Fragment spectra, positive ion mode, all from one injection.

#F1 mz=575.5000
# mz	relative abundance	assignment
79.054	10.1	C6H7+
81.070	45.5	C6H9+
83.086	16.5	C6H11+
85.101	14.8	C6H13+
91.054	2.7	C7H7+
93.070	10.4	C7H9+
95.086	50.9	C7H11+
97.101	8.3	C7H13+
105.070	2.6	C8H9+
107.085	5.8	C8H11+
109.101	25.0	C8H13+
119.086	2.4	C9H11+
121.101	9.3	C9H13+
123.117	13.3	C9H15+
133.101	2.8	C10H13+
135.117	4.7	C10H15+
137.132	6.1	C10H17+
166.053	4.4
239.237	6.0	C16H31O+
263.236	4.7	C18H31O+
447.346	2.6	C28H47O4+
575.502	100.0	C37H67O4+ precursor
Tentative composition C37H67O4+. This spectrum alone may not be enough to confirm it. Retention 5.4 min.

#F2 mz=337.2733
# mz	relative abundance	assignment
79.054	9.9	C6H7+
81.070	51.0	C6H9+
83.086	19.7	C6H11+
91.054	7.2	C7H7+
93.070	13.9	C7H9+
95.086	50.6	C7H11+
97.065	4.6	C6H9O+
97.101	12.2	C7H13+
105.070	6.8	C8H9+
107.085	11.8	C8H11+
109.101	24.7	C8H13+
119.086	7.7	C9H11+
121.101	10.4	C9H13+
123.117	12.2	C9H15+
133.101	9.1	C10H13+
135.117	7.2	C10H15+
147.117	7.3	C11H15+
161.133	5.1	C12H17+
175.148	4.2	C13H19+
245.226	4.3	C18H29+
263.237	5.3	C18H31O+
337.273	100.0	C21H37O3+ precursor
A weak lead: MG 18:2, C21H38O4, [M+H-H2O]+. Retention 5.3 min.

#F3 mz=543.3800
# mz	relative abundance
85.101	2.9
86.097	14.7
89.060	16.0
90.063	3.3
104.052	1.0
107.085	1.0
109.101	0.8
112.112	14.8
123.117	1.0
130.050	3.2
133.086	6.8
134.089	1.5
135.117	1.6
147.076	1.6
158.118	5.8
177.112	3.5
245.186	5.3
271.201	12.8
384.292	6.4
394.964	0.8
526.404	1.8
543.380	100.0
Fragments with one fitting formula: 158.118 C8H16NO2+, 147.076 C5H11N2O3+, 135.117 C10H15+, 130.050 C5H8NO3+, 123.117 C9H15+, 112.112 C7H14N+, 109.101 C8H13+, 107.085 C8H11+, 89.060 C4H9O2+, 86.097 C5H12N+, 85.101 C6H13+. Retention 5.3 min.

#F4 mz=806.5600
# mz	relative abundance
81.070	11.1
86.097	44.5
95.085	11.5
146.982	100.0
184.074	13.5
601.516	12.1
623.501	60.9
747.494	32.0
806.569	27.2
Fragments with one fitting formula: 95.085 C7H11+, 86.097 C5H12N+, 81.070 C6H9+. Retention 5.4 min.

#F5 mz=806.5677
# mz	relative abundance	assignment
81.070	8.9	C6H9+
86.097	46.5	C5H12N+
95.086	10.9	C7H11+
109.101	5.2	C8H13+
146.982	100.0	C2H5NaO4P+
184.074	9.7
601.522	10.6
623.501	57.8
747.494	38.6	C41H73NaO8P+
806.569	31.9	C44H82NNaO8P+ precursor
Likely formula C44H82NO8P ([M+Na]+, ion C44H82NNaO8P+). Class: Glycerophospholipids. Retention 5.4 min.

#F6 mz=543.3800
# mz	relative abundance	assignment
81.070	0.8	C6H9+
86.097	16.6	C5H12N+
107.085	0.7	C8H11+
109.101	2.8	C8H13+
112.112	14.7	C7H14N+
123.117	1.1	C9H15+
132.102	0.8	C6H14NO2+
135.117	1.2	C10H15+
158.118	6.9	C8H16NO2+
213.127	0.7	C15H17O+
215.139	1.0	C10H19N2O3+
225.196	2.2	C13H25N2O+
245.186	7.0	C12H25N2O3+
253.196	0.9	C19H25+
271.202	14.4	C14H27N2O3+
339.190	9.6	C17H27N2O5+
384.288	5.7	C25H38NO2+
543.380	100.0	C32H51N2O5+ precursor
Tentative composition C32H51N2O5+. Retention 5.3 min.

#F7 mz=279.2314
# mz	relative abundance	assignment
79.054	5.5	C6H7+
81.070	48.5	C6H9+
83.086	4.4	C6H11+
93.070	9.2	C7H9+
95.086	44.2	C7H11+
99.080	9.1	C6H11O+
107.086	8.3	C8H11+
109.101	20.8	C8H13+
119.086	4.1	C9H11+
121.101	8.8	C9H13+
123.117	10.1	C9H15+
131.086	5.0	C10H11+
135.117	11.2	C10H15+
137.133	9.7	C10H17+
147.117	8.9	C11H15+
149.023	100.0
149.132	5.1	C11H17+
165.128	4.1	C11H17O+
173.132	6.3
243.211	5.4	C18H27+
261.221	9.6	C18H29O+
279.231	38.2	C18H31O2+ precursor
The ion is C18H31O2+. Retention 5.4 min.

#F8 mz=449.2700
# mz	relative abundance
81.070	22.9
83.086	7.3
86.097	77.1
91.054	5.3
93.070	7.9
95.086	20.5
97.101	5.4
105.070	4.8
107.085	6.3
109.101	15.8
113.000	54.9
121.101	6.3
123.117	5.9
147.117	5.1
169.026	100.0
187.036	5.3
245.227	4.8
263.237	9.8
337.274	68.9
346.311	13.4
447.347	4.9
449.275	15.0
Fragments with one fitting formula: 147.117 C11H15+, 123.117 C9H15+, 121.101 C9H13+, 109.101 C8H13+, 107.085 C8H11+, 97.101 C7H13+, 95.086 C7H11+, 93.070 C7H9+, 91.054 C7H7+, 86.097 C5H12N+, 83.086 C6H11+, 81.070 C6H9+. Retention 5.4 min.

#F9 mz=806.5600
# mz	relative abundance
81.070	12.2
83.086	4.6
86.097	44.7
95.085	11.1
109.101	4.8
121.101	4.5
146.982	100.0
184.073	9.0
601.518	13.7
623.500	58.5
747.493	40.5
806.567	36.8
Fragments with one fitting formula: 95.085 C7H11+, 86.097 C5H12N+, 81.070 C6H9+. Retention 5.5 min.

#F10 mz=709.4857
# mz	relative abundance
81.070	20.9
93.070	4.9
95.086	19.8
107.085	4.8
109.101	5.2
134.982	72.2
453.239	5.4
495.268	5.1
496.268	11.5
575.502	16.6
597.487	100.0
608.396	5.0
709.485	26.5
Fragments with one fitting formula: 109.101 C8H13+, 95.086 C7H11+, 81.070 C6H9+. Retention 5.4 min.

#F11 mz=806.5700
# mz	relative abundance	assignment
81.070	8.1	C6H9+
86.097	43.8	C5H12N+
95.085	8.7	C7H11+
146.982	100.0	C2H5NaO4P+
184.073	9.3
601.517	10.4
623.502	56.3
747.492	32.2	C41H73NaO8P+
806.568	31.5	C44H82NNaO8P+ precursor
Likely formula C44H82NO8P ([M+Na]+, ion C44H82NNaO8P+). Class: Glycerophospholipids. Retention 5.3 min.

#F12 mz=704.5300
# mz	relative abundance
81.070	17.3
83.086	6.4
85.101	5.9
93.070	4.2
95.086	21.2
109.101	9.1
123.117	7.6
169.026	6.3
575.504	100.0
Formula candidates: C38H74NO10+ 0.73. Under C38H74NO10+: peaks explained: 575.504 C37H67O4+, 123.117 C9H15+, 109.101 C8H13+, 95.086 C7H11+, 93.070 C7H9+, 85.101 C6H13+, 83.086 C6H11+, 81.070 C6H9+. Retention 5.3 min.

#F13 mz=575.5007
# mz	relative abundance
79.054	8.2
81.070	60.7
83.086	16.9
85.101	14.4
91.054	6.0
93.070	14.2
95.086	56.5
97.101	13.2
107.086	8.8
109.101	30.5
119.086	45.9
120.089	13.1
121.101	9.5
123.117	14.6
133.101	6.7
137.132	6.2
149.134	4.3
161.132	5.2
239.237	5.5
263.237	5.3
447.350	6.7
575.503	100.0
Fragments with one fitting formula: 161.132 C12H17+, 137.132 C10H17+, 133.101 C10H13+, 123.117 C9H15+, 121.101 C9H13+, 119.086 C9H11+, 109.101 C8H13+, 107.086 C8H11+, 97.101 C7H13+, 95.086 C7H11+, 93.070 C7H9+, 91.054 C7H7+, 85.101 C6H13+, 83.086 C6H11+, 81.070 C6H9+, 79.054 C6H7+. Formula candidates: C37H67O4+ 0.29; C32H67N2O6+ 0.09. Retention 5.5 min.

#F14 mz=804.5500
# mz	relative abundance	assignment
81.070	14.6	C6H9+
86.097	41.8	C5H12N+
95.086	10.4	C7H11+
109.101	5.0	C8H13+
146.982	100.0	C2H5NaO4P+
599.504	11.1
621.486	64.6
745.478	36.5	C41H71NaO8P+
804.551	31.9	C44H80NNaO8P+ precursor
A weak lead: PC 36:4, C44H80NO8P, [M+Na]+. Retention 5.5 min.

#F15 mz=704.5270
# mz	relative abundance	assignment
81.070	17.9	C6H9+
83.086	5.5	C6H11+
85.101	6.3	C6H13+
95.086	18.8	C7H11+
97.101	4.8	C7H13+
109.101	8.8	C8H13+
123.117	6.1	C9H15+
169.026	6.4	C4H10O5P+
575.504	100.0	C37H67O4+
Tentatively CCCCCC=CCC=CCCCCCCCC(=O)OC(COC(=O)CCCCCCCCCCCCCCC)COP(=O)(O)OC or a related isomer (C38H71O8P, [M+NH4]+). Class: Glycerophospholipids. Retention 5.4 min.
Possible structures for C38H71O8P [M+NH4]+ (probability): CCCCCC=CCC=CCCCCCCCC(=O)OC(COC(=O)CCCCCCCCCCCCCCC)COP(=O)(O)OC (55%); CCCCCC=CCC=CCCCCCCCC(=O)OCC(COP(=O)(O)OC)OC(=O)CCCCCCCCCCCCCCC (in silico) (4%); CCCCCC=CCCCCCCCC(=O)OCC(COP(=O)(O)OC)OC(=O)CCCCCCCC=CCCCCCCCCC (3%); none of these (38%)

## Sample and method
Organism: Zea mays, Bacillus subtilis
Instrument: Q-Exactive
Preparation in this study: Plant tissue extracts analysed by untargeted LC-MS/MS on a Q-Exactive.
Material: seed
Time: time point T1
Study: Corn Time Laps II
Tags: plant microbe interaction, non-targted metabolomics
